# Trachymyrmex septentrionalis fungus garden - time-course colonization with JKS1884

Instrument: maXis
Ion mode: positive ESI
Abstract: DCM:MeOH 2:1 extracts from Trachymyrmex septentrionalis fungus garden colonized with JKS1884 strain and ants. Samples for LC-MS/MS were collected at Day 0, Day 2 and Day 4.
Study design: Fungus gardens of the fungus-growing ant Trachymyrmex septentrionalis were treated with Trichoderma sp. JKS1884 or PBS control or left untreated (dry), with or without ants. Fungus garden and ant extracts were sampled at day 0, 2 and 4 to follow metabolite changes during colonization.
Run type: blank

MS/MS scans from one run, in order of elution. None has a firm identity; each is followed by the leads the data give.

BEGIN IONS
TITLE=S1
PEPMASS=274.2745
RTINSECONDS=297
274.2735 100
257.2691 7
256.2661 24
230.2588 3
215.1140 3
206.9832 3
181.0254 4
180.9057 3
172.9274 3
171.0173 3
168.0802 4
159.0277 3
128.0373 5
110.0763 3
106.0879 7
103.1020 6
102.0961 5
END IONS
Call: C16H36NO2+; most likely C16H35NO2 as [M+H]+. No structure assigned.

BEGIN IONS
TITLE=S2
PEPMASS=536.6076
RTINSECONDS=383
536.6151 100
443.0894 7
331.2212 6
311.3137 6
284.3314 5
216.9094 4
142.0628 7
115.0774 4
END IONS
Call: Ion formula probably C37H78N+. This scan alone may not settle the call.

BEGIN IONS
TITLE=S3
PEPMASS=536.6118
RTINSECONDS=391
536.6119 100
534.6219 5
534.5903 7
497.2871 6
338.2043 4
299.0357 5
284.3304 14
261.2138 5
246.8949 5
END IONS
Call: Ion formula probably C37H78N+.

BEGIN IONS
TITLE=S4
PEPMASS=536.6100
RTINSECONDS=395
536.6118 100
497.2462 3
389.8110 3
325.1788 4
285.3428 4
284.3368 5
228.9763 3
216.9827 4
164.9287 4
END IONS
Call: Ion formula probably C37H78N+. This scan alone may not settle the call.

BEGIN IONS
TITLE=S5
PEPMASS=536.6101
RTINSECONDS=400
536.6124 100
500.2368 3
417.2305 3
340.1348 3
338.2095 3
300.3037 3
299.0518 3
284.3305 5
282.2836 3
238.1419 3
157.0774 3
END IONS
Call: Ion formula probably C37H78N+.

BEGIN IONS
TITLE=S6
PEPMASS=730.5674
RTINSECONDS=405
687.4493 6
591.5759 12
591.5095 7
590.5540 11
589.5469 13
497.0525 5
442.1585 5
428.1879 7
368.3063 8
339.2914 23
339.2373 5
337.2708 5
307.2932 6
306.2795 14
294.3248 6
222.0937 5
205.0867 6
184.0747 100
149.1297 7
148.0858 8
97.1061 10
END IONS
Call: Ion formula probably C41H81NO7P+. This scan alone may not settle the call.
Peak assignments: 184.0747 = C5H15NO4P+; 205.0867 = C12H13O3+; 222.0937 = C15H12NO+; 306.2795 = C20H36NO+; 339.2914 = C21H39O3+; 590.5540 = C38H72NO3+; 591.5759 = C39H75O3+

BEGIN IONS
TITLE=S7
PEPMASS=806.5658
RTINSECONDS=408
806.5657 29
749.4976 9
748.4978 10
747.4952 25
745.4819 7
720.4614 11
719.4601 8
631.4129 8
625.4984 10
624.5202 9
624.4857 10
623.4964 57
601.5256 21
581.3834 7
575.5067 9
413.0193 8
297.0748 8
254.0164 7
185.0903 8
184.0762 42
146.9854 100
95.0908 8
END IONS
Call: Probably PC 38:6, C46H80NO8P, as [M+H]+.
Peak assignments: 146.9854 = C4H4O4P+; 184.0762 = C12H10NO+; 297.0748 = C10H18O8P+; 575.5067 = C37H67O4+; 631.4129 = C37H60O6P+; 720.4614 = C40H67NO8P+ (C6H14 lost); 747.4952 = C43H72O8P+ (C3H9N lost); 806.5657 = C46H81NO8P+ precursor

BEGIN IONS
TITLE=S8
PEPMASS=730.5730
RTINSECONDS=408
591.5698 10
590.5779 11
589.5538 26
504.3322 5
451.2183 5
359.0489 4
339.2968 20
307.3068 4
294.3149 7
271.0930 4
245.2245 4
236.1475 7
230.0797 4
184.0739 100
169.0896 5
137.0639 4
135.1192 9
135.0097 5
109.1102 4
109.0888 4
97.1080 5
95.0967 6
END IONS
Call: Ion formula probably C41H81NO7P+. Class: Glycerophospholipids.
Peak assignments: 184.0739 = C5H15NO4P+; 230.0797 = C6H17NO6P+

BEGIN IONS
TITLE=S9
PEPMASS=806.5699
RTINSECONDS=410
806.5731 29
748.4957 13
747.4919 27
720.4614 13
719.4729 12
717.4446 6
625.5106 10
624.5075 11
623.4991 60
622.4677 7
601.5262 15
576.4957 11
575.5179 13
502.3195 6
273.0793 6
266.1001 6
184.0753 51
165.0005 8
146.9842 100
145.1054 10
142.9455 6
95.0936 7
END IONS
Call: C46H81NO8P+; most likely C46H80NO8P as [M+H]+. No structure assigned.
Peak assignments: 146.9842 = C4H4O4P+; 184.0753 = C5H15NO4P+; 719.4729 = C41H68O8P+ (C5H13N lost); 720.4614 = C40H67NO8P+ (C6H14 lost); 806.5731 = C46H81NO8P+ precursor

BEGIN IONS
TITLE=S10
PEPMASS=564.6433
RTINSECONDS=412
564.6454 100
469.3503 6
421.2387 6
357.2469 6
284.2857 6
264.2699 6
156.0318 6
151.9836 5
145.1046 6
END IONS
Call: Ion formula probably C39H82N+.

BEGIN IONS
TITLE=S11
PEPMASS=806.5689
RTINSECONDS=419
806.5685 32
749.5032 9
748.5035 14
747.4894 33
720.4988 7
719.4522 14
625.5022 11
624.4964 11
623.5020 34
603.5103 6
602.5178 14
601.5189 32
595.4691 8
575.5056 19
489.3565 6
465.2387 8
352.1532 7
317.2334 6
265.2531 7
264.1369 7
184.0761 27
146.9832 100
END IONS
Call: Ion formula probably C46H81NO8P+.
Peak assignments: 184.0761 = C12H10NO+; 264.1369 = C11H23NO4P+; 265.2531 = C18H33O+; 317.2334 = C17H33O5+; 352.1532 = C14H27NO7P+; 575.5056 = C37H67O4+; 601.5189 = C39H69O4+; 602.5178 = C38H68NO4+; 720.4988 = C41H71NO7P+ (C5H10O lost); 748.5035 = C43H73O8P+•; 806.5685 = C46H81NO8P+ precursor

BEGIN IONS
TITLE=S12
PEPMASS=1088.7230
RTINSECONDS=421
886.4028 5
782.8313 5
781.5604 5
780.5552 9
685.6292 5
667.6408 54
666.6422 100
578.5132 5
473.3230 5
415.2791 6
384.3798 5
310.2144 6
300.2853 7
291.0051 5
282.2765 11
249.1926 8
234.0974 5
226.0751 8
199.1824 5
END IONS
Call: Ion formula probably C54H107NO18P+. Class: Sphingolipids.
Candidates for C54H106NO18P [M+H]+, with the chance of each: MIPC t18:0/24:0, CCCCCCCCCCCCCCCCCCCCCCC(O)C(=O)NC(COP(=O)(O)OC1C(O)C(O)C(O)C(O)C1OC1OC(CO)C(O)C(O)C1O)C(O)C(O)CCCCCCCCCCCCCC: 13%; other: 87%
Peak assignments: 234.0974 = C9H16NO6+; 291.0051 = C13H8O6P+; 310.2144 = C14H33NO4P+; 666.6422 = C42H84NO4+; 685.6292 = C42H86O4P+; 781.5604 = C41H82O11P+

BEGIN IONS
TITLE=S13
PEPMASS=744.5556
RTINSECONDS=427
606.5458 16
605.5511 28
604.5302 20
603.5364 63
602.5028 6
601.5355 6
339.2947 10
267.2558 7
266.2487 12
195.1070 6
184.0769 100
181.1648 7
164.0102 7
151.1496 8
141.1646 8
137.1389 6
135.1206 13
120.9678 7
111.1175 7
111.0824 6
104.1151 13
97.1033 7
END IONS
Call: Ion formula probably C41H79NO8P+. Class: Glycerophospholipids.
Peak assignments: 111.1175 = C8H15+; 141.1646 = C10H21+; 151.1496 = C11H19+; 184.0769 = C12H10NO+; 266.2487 = C17H32NO+; 601.5355 = C36H74O4P+; 603.5364 = C39H71O4+; 605.5511 = C39H73O4+; 606.5458 = C38H72NO4+

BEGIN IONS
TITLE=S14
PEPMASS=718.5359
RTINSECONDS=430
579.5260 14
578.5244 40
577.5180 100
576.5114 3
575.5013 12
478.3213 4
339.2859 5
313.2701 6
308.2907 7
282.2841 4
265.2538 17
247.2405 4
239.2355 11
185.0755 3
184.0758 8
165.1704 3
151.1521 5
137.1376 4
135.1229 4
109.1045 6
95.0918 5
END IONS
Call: Composition C39H77NO8P+; not identified further. This scan alone may not settle the call.

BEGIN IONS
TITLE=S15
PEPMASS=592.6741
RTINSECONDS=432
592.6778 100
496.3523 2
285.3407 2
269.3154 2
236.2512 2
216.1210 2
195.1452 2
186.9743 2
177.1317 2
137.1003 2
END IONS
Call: Ion formula probably C41H86N+. This scan alone may not settle the call.
